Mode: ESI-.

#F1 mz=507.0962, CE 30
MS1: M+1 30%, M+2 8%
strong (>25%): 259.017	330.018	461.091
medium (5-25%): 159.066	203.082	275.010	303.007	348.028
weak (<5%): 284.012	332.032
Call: Precursor loses CH2O2 to 461.091. Observed at 185 s.

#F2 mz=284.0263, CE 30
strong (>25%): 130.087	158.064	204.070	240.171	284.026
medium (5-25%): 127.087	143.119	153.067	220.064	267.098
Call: Ion formula probably C8H14NO6S2-. The spectrum may be mixed. Observed at 192 s.
Annotated peaks: 130.087 = C6H12NO2-; 158.064 = C7H12NOS-; 204.070 = C8H14NO3S- (SO3 lost); 220.064 = C8H14NO4S- (O2S lost); 284.026 = precursor

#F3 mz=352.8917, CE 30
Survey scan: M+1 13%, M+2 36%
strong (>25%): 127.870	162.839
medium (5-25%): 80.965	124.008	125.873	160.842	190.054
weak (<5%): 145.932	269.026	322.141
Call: Likely inorganic or metal-containing ion. Observed at 193 s.

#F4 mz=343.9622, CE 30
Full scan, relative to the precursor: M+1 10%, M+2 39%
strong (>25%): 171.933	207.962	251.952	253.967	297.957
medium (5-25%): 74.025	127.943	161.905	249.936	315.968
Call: Likely inorganic or metal-containing ion. Observed at 188 s.

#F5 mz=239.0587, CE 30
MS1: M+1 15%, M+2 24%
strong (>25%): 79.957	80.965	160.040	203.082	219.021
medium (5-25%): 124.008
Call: Ion formula C11H12ClN2O2-; adduct and structure open. This ion alone may not settle the call. Some main peaks are unassigned, so the spectrum may be mixed. Observed at 185 s.

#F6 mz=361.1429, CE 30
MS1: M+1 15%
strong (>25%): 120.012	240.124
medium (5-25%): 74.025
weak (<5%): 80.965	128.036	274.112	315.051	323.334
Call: Ion formula probably C15H25N2O6S-. Observed at 189 s.
Annotated peaks: 74.025 = C2H4NO2-; 120.012 = C3H6NO2S-; 240.124 = C12H18NO4-

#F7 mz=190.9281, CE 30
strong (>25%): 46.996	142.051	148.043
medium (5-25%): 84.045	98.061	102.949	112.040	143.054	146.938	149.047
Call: Likely inorganic or metal-containing ion. A better scan would help confirm this. The spectrum may be mixed. Observed at 193 s.

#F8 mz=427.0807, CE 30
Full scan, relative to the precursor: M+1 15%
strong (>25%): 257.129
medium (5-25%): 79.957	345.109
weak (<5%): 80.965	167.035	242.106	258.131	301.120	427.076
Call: Tentative formulas, best first: C17H19N2O9S- (score 0.87, explains 91%). Assuming C17H19N2O9S-: peaks explained: 345.109 C17H17N2O6-, 257.129 C15H17N2O2-. Observed at 194 s.

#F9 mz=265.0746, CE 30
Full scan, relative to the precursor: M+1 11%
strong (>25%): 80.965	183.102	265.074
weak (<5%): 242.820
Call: Ion formula probably C10H17O6S-. Observed at 194 s.
Annotated peaks: 80.965 = HO3S-; 183.102 = C10H15O3- (H2O3S lost); 265.074 = precursor

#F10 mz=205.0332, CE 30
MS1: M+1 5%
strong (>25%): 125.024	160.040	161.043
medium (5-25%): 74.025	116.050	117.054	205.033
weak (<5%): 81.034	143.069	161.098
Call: Ion formula C10H6NO4-; adduct and structure open. The selected precursor is its M+1 isotope peak. Observed at 188 s.

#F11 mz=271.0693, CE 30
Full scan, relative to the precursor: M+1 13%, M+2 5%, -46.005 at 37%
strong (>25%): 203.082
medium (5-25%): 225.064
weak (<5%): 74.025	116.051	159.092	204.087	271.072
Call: Ion formula probably C12H12N2NaO4-. This ion alone may not settle the call. Observed at 185 s.
Annotated peaks: 116.051 = C8H6N-; 159.092 = C10H11N2-; 203.082 = C11H11N2O2- (CHNaO2 lost); 225.064 = C11H10N2NaO2- (CH2O2 lost); 271.072 = precursor

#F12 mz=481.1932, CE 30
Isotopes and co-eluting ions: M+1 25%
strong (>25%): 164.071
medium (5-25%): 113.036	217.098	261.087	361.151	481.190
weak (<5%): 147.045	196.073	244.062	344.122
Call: Tentative formulas, best first: C21H29N4O9- (score 0.33, explains 79%). Observed at 183 s.

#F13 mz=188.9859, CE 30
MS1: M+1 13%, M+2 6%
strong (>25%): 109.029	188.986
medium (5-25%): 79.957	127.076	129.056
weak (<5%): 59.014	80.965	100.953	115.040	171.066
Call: Tentatively Pyrocatechol sulfate, O=S(=O)(O)Oc1ccccc1O (C6H6O5S, [M-H]-). Observed at 188 s.
Annotated peaks: 80.965 = HO3S-; 109.029 = C6H5O2- (SO3 lost); 188.986 = precursor
Candidates for C6H6O5S [M-H]-, with the chance of each: Pyrocatechol sulfate, O=S(=O)(O)Oc1ccccc1O 0.55; 1-hydroxy-4-oxocyclohexa-2,5-diene-1-sulfonic acid, O=C1C=CC(O)(S(=O)(=O)O)C=C1 0.05; Quinol sulfate, O=S(=O)(O)Oc1ccc(O)cc1 0.04; 2,6-dioxocyclohex-3-ene-1-sulfonic acid, O=C1C=CCC(=O)C1S(=O)(=O)O 0.04; something else 0.32

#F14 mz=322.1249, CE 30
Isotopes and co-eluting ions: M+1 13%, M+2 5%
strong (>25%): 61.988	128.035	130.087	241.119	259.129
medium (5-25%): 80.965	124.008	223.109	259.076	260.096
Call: Not annotated. Observed at 189 s.

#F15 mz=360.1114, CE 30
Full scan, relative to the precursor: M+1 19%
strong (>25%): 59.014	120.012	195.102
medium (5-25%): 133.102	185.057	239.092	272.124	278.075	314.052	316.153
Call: Tentative formulas, best first: C15H22NO7S- (score 0.50, explains 55%). Observed at 192 s.

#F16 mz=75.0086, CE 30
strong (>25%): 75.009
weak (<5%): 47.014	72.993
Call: Ion formula C2H3O3-; adduct and structure open. A better scan would help confirm this. Observed at 190 s.

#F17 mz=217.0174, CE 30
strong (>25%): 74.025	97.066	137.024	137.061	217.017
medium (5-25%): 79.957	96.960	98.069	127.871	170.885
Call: Ion formula probably C8H9O5S-. The spectrum may be mixed. Observed at 182 s.
Annotated peaks: 96.960 = HO4S-; 97.066 = C6H9O-; 137.024 = C7H5O3- (CH4O2S lost); 137.061 = C8H9O2- (SO3 lost); 217.017 = precursor

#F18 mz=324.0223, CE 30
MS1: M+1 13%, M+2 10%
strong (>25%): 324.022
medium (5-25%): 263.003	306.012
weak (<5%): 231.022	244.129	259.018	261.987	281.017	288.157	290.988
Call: [M-H]- of C11H11N5O3S2, probably Urothion, CSc1c(C(O)CO)sc2nc3nc(N)[nH]c(=O)c3nc12. Observed at 187 s.
Annotated peaks: 231.022 = C9H5N5OS-•; 281.017 = C10H9N4O2S2- (HNCO lost); 306.012 = C11H8N5O2S2- (H2O lost); 324.022 = precursor
Candidates for C11H11N5O3S2 [M-H]-, with the chance of each: Urothion, CSc1c(C(O)CO)sc2nc3nc(N)[nH]c(=O)c3nc12 0.71; something else 0.29

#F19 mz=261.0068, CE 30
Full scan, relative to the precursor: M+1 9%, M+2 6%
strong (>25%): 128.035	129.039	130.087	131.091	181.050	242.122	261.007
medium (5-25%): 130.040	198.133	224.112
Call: Ion formula C9H9O7S-; adduct and structure open. Some main peaks are unassigned, so the spectrum may be mixed. Observed at 191 s.

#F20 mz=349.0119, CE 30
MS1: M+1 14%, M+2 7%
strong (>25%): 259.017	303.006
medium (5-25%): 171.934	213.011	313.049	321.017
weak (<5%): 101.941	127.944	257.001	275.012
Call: Likely iron adduct ion: FeC13H13N2O6-. Observed at 184 s.

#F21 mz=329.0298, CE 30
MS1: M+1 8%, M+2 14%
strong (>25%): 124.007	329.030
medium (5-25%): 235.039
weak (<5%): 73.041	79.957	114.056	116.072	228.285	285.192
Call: Likely formula C9H18N2O5S3 ([M-H]-, ion C9H17N2O5S3-). Likely class: Carboxylic acids and derivatives. Observed at 191 s.
Annotated peaks: 116.072 = C5H10NO2-; 124.007 = C2H6NO3S-; 329.030 = precursor
Candidates for C9H18N2O5S3 [M-H]-, with the chance of each: CSCSCC(NC(C)=O)C(=O)NCCS(=O)(=O)O 0.48; something else 0.52

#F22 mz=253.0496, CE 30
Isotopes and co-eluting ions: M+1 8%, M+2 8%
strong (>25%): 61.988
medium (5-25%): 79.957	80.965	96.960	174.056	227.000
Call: Ion formula probably C7H13N2O6S-. Observed at 193 s.
Annotated peaks: 80.965 = HO3S-; 96.960 = HO4S-

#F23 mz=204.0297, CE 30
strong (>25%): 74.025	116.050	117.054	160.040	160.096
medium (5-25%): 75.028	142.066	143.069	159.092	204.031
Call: Likely formula C10H7NO4 ([M-H]-, ion C10H6NO4-). The spectrum may be mixed. Observed at 186 s.

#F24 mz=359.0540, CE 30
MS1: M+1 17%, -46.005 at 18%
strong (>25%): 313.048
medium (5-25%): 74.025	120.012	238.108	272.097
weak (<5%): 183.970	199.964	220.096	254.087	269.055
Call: Precursor loses CH2O2 to 313.048. Observed at 190 s.

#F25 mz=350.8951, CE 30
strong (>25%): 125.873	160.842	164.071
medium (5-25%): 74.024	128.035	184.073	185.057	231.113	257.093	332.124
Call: Likely inorganic or metal-containing ion. The spectrum may be mixed. Observed at 193 s.

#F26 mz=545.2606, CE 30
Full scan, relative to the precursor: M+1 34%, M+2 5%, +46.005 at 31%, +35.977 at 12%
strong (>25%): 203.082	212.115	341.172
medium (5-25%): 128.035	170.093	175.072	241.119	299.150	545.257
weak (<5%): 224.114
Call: Unknown. Observed at 185 s.

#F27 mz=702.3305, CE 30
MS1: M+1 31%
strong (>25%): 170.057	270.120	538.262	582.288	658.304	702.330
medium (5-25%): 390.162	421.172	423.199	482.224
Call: No annotation. Observed at 194 s.

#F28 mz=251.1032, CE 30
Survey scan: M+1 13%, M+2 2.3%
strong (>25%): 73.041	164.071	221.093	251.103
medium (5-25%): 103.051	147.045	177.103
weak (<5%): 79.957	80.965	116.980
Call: Likely Ser-phe, NC(CO)C(=O)NC(Cc1ccccc1)C(=O)O or a close isomer (C12H16N2O4, [M-H]-). Likely class: Carboxylic acids and derivatives. Observed at 180 s.
Annotated peaks: 73.041 = C2H5N2O-; 103.051 = C3H7N2O2-; 147.045 = C9H7O2-; 164.071 = C9H10NO2- (C3H5NO2 lost); 177.103 = C10H13N2O- (C2H2O3 lost); 221.093 = C11H13N2O3- (CH2O lost); 251.103 = precursor
Candidates for C12H16N2O4 [M-H]-, with the chance of each: Ser-phe, NC(CO)C(=O)NC(Cc1ccccc1)C(=O)O 0.89; something else 0.11

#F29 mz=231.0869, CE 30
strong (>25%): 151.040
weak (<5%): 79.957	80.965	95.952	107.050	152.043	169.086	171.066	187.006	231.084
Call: Likely formula C10H16O6 ([M-H]-, ion C10H15O6-). The spectrum may be mixed. Observed at 188 s.
Annotated peaks: 151.040 = C8H7O3- (C2H8O3 lost)

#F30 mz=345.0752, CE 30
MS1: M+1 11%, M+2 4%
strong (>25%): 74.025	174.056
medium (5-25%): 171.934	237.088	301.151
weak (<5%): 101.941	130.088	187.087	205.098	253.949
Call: Tentative formulas, best first: C13H17N2O7S- (score 0.52, explains 51%). The first would be C13H18N2O7S as [M-H]-. Assuming C13H17N2O7S-: main product ions: 237.088 C11H13N2O4-, 174.056 C10H8NO2-, 74.025 C2H4NO2-. Observed at 188 s.

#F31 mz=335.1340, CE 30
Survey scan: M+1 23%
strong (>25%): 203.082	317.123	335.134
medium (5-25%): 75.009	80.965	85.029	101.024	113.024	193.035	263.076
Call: Likely formula C14H24O9 ([M-H]-, ion C14H23O9-). Observed at 186 s.
Annotated peaks: 75.009 = C2H3O3-; 85.029 = C4H5O2-; 101.024 = C4H5O3-; 113.024 = C5H5O3-; 193.035 = C6H9O7-; 317.123 = C14H21O8- (H2O lost); 335.134 = precursor

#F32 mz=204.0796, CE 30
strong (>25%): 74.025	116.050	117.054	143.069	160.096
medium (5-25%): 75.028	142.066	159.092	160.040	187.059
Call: No confident match or formula. The spectrum may be mixed. Observed at 185 s.

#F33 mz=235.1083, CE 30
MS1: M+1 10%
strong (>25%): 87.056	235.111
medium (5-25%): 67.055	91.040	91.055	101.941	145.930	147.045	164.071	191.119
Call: Precursor loses CO2 to 191.119. Tentative formulas, best first: C12H15N2O3- (score 0.84, explains 68%). The first would be C12H16N2O3 as [M-H]-. Assuming C12H15N2O3-: fragment formulas: 191.119 C11H15N2O-, 164.071 C9H10NO2-, 147.045 C9H7O2-, 91.055 C7H7-, 91.040 C3H7O3-, 87.056 C3H7N2O-, 67.055 C5H7-. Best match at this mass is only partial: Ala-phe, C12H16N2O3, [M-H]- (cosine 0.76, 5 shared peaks). Observed at 187 s.

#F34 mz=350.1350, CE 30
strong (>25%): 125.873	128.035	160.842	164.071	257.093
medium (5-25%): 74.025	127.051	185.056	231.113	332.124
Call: Ion formula C16H20N3O6-; adduct and structure open. Likely class: Carboxylic acids and derivatives. The spectrum may be mixed. Observed at 194 s.
Annotated peaks: 74.025 = C2H4NO2-; 127.051 = C5H7N2O2-; 128.035 = C5H6NO3-; 164.071 = C9H10NO2-; 185.056 = C7H9N2O4-; 231.113 = C13H15N2O2-; 257.093 = C14H13N2O3- (C2H7NO3 lost); 332.124 = C16H18N3O5- (H2O lost)

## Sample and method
Organism or sample type: Mus musculus
Acquired on: Thermo Orbitrap Exploris 120
Preparation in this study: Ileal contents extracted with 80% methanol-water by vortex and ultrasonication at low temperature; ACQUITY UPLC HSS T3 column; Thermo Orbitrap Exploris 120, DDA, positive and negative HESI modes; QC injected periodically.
Sample metadata: material: ileal contents; strain: C57BL/6J; dose: 0 mg/kg; extract: 80% methanol-water; time: 8 weeks; treatment: saline control (gavage)
Data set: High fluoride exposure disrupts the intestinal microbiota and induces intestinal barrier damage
